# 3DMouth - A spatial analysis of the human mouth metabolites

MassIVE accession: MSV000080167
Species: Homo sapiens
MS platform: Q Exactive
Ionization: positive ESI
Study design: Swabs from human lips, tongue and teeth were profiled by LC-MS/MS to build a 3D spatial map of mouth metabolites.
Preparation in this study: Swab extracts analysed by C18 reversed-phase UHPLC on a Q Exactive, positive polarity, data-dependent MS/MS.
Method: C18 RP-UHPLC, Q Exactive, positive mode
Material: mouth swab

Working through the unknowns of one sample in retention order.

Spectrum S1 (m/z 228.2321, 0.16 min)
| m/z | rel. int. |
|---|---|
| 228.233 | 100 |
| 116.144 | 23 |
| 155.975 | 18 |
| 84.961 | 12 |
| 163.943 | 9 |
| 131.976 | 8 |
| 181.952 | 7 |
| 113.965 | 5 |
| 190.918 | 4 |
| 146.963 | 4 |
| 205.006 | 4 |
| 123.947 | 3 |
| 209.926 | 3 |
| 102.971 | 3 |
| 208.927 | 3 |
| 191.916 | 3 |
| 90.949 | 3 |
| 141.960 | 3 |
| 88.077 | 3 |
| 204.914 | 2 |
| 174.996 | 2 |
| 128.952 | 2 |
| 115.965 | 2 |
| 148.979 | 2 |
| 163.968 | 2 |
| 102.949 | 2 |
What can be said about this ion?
Ion formula probably C14H30NO+.

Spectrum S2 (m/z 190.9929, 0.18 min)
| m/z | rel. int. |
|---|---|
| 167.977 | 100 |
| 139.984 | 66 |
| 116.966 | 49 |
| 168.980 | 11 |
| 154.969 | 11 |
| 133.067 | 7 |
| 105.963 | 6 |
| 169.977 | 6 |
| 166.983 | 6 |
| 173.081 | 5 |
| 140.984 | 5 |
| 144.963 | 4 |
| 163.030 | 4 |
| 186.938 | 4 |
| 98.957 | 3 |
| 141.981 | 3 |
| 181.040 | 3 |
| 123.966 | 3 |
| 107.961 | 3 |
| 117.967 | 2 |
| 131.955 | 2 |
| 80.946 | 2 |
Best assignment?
Likely inorganic or metal-containing ion. (p = 0.80)

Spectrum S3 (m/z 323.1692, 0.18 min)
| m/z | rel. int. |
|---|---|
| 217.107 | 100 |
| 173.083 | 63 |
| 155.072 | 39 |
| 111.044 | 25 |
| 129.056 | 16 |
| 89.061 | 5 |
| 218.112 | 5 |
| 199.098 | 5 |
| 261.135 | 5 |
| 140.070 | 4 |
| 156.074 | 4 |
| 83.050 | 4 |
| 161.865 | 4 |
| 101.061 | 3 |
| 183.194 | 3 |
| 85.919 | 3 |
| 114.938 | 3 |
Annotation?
Likely bis[2-(2-hydroxyethoxy)ethyl] hexanedioate, O=C(CCCCC(=O)OCCOCCO)OCCOCCO (C14H26O8, [M+H]+). Likely class: Fatty Acyls. (p = 0.73).
Structure candidates for C14H26O8 [M+H]+, most likely first: bis[2-(2-hydroxyethoxy)ethyl] hexanedioate, O=C(CCCCC(=O)OCCOCCO)OCCOCCO: 0.73; none of these: 0.27
Peak formulas, by exact mass: 89.061: C4H9O2+; 111.044: C6H7O2+; 129.056: C6H9O3+ loss of C8H18O5; 173.083: C8H13O4+ loss of C6H14O4; 217.107: C10H17O5+ loss of C4H10O3; 261.135: C12H21O6+ loss of C2H6O2

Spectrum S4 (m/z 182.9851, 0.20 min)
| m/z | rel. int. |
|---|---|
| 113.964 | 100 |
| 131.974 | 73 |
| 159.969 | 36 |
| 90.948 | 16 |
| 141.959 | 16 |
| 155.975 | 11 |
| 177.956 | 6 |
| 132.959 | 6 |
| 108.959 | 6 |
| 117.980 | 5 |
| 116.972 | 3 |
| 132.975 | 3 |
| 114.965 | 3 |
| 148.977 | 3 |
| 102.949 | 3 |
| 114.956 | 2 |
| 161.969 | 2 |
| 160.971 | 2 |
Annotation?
Likely inorganic or metal-containing ion. (p = 0.80)

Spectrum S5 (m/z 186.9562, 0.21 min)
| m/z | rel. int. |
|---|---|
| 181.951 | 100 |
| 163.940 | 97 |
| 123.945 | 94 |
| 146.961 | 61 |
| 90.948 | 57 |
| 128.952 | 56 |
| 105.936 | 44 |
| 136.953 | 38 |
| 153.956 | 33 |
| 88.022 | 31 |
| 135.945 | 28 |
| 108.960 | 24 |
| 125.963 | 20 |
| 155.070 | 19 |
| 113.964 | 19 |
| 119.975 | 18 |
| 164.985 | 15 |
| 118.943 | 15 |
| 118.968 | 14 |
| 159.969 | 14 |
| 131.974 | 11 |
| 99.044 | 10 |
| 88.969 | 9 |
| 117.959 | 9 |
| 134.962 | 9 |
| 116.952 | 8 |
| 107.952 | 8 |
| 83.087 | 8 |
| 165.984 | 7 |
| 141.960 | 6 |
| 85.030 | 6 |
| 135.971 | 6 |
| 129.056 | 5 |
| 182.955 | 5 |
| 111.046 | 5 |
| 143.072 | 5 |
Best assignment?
Likely inorganic or metal-containing ion. (p = 0.80)

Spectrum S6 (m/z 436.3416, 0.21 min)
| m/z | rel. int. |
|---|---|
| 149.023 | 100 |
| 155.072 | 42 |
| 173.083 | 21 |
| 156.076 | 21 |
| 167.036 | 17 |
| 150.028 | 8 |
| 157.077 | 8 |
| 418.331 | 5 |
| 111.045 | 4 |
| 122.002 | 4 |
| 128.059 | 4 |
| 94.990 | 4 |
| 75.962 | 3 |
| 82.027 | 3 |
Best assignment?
Ion C26H46NO4+, likely [M+NH4]+ of C26H42O4; structure open. Likely class: Benzene and substituted derivatives. A better scan would help confirm this. (p = 0.78).
Structure candidates for C26H42O4 [M+NH4]+, most likely first: Dinonyl phthalate, CCCCCCCCCOC(=O)c1ccccc1C(=O)OCCCCCCCCC: 0.07; dinonan-2-yl benzene-1,3-dicarboxylate, CCCCCCCC(C)OC(=O)c1cccc(C(=O)OC(C)CCCCCCC)c1: 0.03; none of these: 0.90
Peak formulas, by exact mass: 111.045: C6H7O2+; 149.023: C8H5O3+; 167.036: C8H7O4+; 173.083: C8H13O4+; 418.331: C26H44NO3+ loss of H2O

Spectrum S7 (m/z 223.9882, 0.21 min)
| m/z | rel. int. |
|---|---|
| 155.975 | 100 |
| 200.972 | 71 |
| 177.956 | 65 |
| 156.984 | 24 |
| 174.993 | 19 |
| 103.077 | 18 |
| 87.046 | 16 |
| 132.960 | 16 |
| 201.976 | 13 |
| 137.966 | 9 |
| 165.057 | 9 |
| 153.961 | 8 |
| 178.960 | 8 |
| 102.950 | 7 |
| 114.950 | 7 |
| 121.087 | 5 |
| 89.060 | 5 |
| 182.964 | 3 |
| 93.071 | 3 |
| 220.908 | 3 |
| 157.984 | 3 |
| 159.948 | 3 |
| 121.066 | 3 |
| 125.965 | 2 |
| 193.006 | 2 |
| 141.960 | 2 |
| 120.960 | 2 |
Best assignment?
Likely inorganic or metal-containing ion. (p = 0.80)

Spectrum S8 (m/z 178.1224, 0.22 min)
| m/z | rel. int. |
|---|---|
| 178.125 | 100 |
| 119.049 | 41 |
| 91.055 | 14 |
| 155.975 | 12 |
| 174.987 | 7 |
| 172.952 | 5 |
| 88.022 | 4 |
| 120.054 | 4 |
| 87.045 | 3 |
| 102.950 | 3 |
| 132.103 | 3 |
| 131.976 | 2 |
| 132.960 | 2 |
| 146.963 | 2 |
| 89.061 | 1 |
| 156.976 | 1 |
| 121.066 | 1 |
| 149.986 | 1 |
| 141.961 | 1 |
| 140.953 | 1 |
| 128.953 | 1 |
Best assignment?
Ion formula probably C11H16NO+. (p = 0.87).
Peak formulas, by exact mass: 91.055: C7H7+ loss of C4H9NO; 119.049: C8H7O+ loss of C3H9N; 178.125: C11H16NO+ (precursor)

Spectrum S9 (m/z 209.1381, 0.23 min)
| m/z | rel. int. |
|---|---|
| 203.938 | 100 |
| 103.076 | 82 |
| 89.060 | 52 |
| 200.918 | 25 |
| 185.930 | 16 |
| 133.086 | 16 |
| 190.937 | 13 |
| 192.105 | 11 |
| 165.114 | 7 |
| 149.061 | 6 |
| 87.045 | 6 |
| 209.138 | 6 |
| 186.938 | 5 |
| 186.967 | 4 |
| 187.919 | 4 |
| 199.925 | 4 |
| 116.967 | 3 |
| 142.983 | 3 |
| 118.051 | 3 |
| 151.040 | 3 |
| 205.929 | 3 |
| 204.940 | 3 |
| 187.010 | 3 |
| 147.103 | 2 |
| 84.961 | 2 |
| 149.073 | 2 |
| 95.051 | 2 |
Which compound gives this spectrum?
The ion is C9H21O5+.

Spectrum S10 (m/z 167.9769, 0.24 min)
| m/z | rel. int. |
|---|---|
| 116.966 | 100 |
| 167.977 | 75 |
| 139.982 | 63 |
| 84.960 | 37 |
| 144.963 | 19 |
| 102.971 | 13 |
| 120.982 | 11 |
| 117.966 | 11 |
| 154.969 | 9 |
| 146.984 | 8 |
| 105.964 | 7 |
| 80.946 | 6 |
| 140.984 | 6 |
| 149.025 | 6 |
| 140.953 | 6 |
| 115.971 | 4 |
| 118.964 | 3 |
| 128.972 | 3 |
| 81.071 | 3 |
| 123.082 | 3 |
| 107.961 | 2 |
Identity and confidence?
Likely inorganic or metal-containing ion. (p = 0.80)

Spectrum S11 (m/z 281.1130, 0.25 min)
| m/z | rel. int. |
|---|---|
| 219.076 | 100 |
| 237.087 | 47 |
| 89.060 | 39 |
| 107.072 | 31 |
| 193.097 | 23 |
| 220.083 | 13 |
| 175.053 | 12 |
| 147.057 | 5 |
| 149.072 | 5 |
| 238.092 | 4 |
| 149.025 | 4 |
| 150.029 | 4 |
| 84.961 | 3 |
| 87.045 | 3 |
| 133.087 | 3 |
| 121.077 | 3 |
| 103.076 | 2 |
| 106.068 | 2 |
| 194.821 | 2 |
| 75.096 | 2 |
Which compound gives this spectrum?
Ion formula probably C13H17N2O5+. A better scan would help confirm this. (p = 0.68).
Structure candidates for C13H18N2O6 [M+H-H2O]+, most likely first: Cc1ccc(NC(=O)OCCO)cc1NC(=O)OCCO: 0.21; none of these: 0.79
Peak formulas, by exact mass: 89.060: C4H9O2+ loss of C9H8N2O3; 107.072: C4H11O3+ loss of C9H6N2O2; 147.057: C8H7N2O+ loss of C5H10O4; 149.025: C8H5O3+ loss of C5H12N2O2; 149.072: C8H9N2O+ loss of C5H8O4; 175.053: C9H7N2O2+ loss of C4H10O3; 193.097: C10H13N2O2+ loss of C3H4O3; 219.076: C11H11N2O3+ loss of C2H6O2; 237.087: C11H13N2O4+ loss of C2H4O

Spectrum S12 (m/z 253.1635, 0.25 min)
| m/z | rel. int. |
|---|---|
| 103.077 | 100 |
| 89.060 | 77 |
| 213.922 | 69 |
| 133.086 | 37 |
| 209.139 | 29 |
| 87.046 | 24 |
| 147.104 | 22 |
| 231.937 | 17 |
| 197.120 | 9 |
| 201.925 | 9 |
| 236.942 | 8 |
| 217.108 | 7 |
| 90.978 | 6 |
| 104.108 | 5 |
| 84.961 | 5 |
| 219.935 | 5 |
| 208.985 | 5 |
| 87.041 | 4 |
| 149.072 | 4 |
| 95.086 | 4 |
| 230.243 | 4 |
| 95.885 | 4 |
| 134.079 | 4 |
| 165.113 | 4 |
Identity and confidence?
Tentatively 2,5,8,11,14-Pentaoxahexadecan-16-ol, COCCOCCOCCOCCOCCO or a related isomer (C11H24O6, [M+H]+). (p = 0.64).
Structure candidates for C11H24O6 [M+H]+, most likely first: 2,5,8,11,14-Pentaoxahexadecan-16-ol, COCCOCCOCCOCCOCCO: 0.38; none of these: 0.62
Peak formulas, by exact mass: 87.046: C4H7O2+ loss of C7H18O4; 89.060: C4H9O2+ loss of C7H16O4; 95.086: C7H11+ loss of C4H14O6; 103.077: C5H11O2+ loss of C6H14O4; 147.104: C7H15O3+ loss of C4H10O3; 209.139: C9H21O5+ loss of C2H4O

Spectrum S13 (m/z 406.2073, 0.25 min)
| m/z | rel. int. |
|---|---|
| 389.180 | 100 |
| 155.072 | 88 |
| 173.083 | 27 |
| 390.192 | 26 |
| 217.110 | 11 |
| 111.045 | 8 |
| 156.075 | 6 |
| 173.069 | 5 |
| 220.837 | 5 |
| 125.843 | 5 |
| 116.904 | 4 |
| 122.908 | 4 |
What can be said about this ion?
Tentatively 1,4,7,14,17-pentaoxacyclotricosane-8,13,18,23-tetrone, O=C1CCCCC(=O)OCCOC(=O)CCCCC(=O)OCCOCCO1 or a related isomer (C18H28O9, [M+NH4]+). (p = 0.53).
Structure candidates for C18H28O9 [M+NH4]+, most likely first: 1,4,7,14,17-pentaoxacyclotricosane-8,13,18,23-tetrone, O=C1CCCCC(=O)OCCOC(=O)CCCCC(=O)OCCOCCO1: 0.38; none of these: 0.62
Peak formulas, by exact mass: 111.045: C6H7O2+; 173.083: C8H13O4+; 217.110: C10H17O5+ loss of C8H15NO4; 389.180: C18H29O9+ loss of NH3

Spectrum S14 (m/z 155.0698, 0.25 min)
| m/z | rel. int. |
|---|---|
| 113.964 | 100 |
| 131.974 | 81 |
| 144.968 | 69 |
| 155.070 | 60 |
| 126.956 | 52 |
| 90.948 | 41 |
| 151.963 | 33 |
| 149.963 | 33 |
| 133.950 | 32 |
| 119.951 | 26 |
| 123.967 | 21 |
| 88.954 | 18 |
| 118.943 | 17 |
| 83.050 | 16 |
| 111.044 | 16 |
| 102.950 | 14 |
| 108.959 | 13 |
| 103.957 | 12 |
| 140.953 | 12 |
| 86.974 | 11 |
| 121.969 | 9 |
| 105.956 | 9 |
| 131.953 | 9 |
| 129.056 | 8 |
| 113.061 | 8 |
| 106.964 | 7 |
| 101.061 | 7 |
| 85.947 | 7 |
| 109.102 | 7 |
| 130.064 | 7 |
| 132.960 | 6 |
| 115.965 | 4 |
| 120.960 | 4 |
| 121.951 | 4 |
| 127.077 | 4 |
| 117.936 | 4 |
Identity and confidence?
The ion is C8H11O3+. Possibly formed in the source. Some main peaks are unassigned, so the spectrum may be mixed.

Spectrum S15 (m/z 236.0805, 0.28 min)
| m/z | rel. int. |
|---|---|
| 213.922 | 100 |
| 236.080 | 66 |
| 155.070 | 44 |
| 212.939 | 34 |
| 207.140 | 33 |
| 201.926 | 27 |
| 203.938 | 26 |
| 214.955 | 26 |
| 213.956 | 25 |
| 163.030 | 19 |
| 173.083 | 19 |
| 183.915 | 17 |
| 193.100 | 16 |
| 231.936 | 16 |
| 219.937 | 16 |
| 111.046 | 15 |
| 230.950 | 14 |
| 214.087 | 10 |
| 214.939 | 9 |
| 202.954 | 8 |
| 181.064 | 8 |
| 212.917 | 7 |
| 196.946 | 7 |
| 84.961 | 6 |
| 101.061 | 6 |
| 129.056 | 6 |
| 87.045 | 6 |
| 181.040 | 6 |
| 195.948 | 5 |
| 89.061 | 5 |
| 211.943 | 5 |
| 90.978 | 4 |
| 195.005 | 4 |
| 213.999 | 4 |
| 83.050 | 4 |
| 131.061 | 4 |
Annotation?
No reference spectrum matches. No formula scored well. By mass alone: 89.061 C4H9O2+, 87.045 C4H7O2+.

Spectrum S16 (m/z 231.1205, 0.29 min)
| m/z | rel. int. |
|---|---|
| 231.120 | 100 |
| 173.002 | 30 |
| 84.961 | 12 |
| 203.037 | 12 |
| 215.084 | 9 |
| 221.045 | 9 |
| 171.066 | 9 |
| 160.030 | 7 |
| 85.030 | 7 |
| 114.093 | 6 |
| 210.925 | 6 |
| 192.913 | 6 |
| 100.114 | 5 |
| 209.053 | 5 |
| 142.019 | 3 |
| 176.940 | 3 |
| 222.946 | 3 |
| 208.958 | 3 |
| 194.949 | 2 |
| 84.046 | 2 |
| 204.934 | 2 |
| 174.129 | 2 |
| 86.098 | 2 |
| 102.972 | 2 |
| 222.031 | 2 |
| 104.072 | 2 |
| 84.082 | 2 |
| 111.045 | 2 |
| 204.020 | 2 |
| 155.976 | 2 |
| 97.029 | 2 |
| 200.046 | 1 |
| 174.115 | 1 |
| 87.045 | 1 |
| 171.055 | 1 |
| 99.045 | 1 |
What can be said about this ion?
Ion formula probably C9H20NaO5+. A better scan would help confirm this.
